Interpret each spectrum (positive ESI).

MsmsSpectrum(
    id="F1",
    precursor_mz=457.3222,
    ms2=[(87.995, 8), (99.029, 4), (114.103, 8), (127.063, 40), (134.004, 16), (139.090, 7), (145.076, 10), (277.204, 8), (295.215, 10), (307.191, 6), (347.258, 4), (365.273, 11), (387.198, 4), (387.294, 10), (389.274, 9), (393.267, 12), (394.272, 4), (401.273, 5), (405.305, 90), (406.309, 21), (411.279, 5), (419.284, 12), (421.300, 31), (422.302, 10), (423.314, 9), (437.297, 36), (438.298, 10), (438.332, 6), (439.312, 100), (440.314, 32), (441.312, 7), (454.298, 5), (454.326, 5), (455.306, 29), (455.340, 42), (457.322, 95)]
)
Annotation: Losses from the precursor: H2O to 439.312, 2 H2O to 421.300. Small ions: 145.076 C9H9N2+. tR 4.0 min.

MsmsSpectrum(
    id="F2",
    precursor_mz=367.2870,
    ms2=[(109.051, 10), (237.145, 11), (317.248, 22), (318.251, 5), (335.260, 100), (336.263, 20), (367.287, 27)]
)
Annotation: Losses from the precursor: CH4O to 335.260. Formula candidates: C22H39O4+ 0.21. tR 4.1 min.

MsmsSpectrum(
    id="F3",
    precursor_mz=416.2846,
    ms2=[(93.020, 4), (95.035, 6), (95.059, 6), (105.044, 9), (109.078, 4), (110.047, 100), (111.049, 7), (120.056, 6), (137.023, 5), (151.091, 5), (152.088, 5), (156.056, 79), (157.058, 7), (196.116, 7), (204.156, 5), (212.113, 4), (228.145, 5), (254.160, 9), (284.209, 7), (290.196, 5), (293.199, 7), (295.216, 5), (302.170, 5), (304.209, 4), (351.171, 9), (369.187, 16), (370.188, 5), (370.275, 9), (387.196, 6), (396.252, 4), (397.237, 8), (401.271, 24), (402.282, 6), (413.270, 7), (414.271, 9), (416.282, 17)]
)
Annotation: Small ions: 105.044 C6H5N2+, 95.035 C3H3N4+. tR 4.1 min.

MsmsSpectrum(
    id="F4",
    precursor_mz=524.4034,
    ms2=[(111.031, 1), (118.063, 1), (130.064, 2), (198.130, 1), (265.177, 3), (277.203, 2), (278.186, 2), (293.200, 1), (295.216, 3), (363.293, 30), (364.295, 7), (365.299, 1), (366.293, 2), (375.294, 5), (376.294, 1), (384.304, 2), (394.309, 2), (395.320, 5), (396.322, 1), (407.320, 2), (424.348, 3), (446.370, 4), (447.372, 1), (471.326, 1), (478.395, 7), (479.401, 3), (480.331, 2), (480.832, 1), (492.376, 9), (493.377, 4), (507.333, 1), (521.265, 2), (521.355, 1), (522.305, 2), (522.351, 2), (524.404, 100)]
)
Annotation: Losses from the precursor: CH4O to 492.376, CH2O2 to 478.395. tR 4.1 min.

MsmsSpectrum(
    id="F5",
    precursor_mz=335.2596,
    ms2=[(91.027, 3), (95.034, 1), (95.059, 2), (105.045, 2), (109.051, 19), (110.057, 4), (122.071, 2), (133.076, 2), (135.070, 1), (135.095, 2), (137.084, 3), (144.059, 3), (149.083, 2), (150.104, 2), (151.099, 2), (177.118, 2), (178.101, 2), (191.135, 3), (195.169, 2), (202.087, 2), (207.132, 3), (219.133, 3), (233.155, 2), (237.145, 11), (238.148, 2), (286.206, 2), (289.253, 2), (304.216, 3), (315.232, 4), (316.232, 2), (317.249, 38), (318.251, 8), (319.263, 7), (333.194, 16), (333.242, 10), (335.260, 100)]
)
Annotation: Ion formula probably C21H35O3+. tR 4.2 min.

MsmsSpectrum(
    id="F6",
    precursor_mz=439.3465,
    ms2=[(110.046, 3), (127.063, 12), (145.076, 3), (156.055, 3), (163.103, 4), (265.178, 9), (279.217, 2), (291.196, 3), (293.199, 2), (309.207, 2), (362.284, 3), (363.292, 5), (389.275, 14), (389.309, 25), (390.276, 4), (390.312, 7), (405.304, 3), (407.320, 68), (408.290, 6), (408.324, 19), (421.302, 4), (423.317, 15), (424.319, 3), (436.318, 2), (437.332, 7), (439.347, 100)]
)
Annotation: Losses from the precursor: CH4O to 407.320. Small ions: 156.055 C9H6N3+. tR 4.2 min.

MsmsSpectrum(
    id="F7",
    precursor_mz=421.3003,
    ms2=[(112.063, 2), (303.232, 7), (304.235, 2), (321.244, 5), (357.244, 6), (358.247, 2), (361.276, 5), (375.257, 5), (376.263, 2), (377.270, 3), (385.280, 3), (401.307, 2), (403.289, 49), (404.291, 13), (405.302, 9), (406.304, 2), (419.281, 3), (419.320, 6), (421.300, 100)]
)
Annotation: Losses from the precursor: H2O to 403.289, C2H6O to 375.257. Formula candidates: C22H45O5S+ 0.16. tR 4.2 min.

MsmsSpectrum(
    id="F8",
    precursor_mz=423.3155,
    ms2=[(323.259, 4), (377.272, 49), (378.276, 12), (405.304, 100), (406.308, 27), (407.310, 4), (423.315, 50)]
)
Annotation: Losses from the precursor: H2O to 405.304, C2H6O to 377.272. Formula candidates: C22H47O5S+ 0.13. tR 4.3 min.

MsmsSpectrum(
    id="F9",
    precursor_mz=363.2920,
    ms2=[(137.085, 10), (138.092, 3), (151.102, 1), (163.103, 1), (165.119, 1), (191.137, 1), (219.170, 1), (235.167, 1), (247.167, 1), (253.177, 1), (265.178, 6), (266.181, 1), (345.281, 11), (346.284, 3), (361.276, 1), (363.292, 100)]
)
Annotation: Losses from the precursor: H2O to 345.281. Small ions: 138.092 C8H12NO+. tR 4.3 min.

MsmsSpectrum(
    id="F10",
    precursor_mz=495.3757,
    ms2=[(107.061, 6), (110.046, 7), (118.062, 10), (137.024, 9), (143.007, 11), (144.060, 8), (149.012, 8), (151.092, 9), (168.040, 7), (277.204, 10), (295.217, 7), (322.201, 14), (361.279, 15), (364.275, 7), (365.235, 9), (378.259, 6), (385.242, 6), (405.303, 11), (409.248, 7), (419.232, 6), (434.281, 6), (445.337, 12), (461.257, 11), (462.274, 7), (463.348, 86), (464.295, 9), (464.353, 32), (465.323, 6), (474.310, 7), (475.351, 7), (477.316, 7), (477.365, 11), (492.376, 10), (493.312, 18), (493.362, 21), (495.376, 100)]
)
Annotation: Losses from the precursor: H2O to 477.365, CH4O to 463.348. Small ions: 168.040 C6H6N3O3+. tR 4.4 min.

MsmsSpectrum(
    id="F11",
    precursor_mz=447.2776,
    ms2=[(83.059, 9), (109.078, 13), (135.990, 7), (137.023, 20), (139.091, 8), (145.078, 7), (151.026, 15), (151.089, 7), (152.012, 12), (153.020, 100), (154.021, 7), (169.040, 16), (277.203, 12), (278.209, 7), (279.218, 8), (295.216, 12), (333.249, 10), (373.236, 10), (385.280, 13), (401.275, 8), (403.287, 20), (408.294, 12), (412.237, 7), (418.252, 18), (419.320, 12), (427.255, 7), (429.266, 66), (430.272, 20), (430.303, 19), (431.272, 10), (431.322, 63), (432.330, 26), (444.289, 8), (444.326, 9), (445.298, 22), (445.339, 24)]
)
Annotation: Losses from the precursor: H2O to 429.266, CO2 to 403.287. tR 4.4 min.

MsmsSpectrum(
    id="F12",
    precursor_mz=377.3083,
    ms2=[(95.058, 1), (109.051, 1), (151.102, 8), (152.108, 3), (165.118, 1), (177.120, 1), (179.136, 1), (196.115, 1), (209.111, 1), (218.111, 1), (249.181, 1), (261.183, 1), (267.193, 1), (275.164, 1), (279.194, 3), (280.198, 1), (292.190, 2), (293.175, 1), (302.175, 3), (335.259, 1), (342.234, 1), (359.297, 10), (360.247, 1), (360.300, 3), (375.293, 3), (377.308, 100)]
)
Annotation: Losses from the precursor: H2O to 359.297, C3H6 to 335.259. tR 4.4 min.

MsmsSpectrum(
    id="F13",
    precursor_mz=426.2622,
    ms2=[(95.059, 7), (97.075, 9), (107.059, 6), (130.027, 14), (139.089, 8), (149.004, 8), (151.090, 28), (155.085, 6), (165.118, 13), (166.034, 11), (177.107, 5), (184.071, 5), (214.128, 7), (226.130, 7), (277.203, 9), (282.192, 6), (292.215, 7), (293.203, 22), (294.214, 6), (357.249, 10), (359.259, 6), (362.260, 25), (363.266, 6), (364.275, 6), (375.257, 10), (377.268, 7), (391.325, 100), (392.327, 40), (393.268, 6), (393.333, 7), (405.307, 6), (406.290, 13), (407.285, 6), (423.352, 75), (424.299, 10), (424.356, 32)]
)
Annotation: Small ions: 155.085 C12H11+, 97.075 C5H9N2+. tR 4.4 min.

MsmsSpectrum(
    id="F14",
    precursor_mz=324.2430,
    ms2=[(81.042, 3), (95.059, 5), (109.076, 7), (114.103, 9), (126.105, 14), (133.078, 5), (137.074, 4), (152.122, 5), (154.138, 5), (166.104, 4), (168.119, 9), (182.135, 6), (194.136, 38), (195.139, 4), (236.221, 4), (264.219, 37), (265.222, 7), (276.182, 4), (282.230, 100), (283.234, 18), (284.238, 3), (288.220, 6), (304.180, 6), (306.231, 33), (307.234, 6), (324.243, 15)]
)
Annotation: Losses from the precursor: H2O to 306.231. Small ions: 109.076 C6H9N2+. tR 4.5 min.

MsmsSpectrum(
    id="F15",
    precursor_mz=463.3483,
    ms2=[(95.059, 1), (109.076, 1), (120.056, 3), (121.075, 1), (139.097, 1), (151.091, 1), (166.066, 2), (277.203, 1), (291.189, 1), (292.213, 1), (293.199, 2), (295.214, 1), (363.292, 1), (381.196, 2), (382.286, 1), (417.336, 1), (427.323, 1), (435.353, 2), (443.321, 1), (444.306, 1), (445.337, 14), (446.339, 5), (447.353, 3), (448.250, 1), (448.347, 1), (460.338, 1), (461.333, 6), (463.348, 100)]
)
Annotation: Losses from the precursor: H2O to 445.337, CO to 435.353. Small ions: 166.066 C12H8N+. tR 4.5 min.

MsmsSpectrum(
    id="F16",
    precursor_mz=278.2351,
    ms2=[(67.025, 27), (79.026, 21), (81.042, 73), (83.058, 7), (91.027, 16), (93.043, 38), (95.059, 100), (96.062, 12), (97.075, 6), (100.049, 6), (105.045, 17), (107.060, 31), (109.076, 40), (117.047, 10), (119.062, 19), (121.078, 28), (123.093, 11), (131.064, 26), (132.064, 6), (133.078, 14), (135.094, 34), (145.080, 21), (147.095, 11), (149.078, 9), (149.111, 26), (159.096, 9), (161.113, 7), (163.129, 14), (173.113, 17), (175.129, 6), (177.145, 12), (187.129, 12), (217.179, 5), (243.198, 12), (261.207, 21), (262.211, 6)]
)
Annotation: Losses from the precursor: NH3 to 261.207, H2O + NH3 to 243.198. Small ions: 109.076 C6H9N2+, 107.060 C6H7N2+, 105.045 C6H5N2+. tR 4.7 min.

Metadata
Organism listed for the study: Several mushrooms species
MS platform: impact HD
This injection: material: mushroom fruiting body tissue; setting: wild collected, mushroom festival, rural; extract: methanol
Data set: Mount Pisgah Mushrooms 2019 Samples
MassIVE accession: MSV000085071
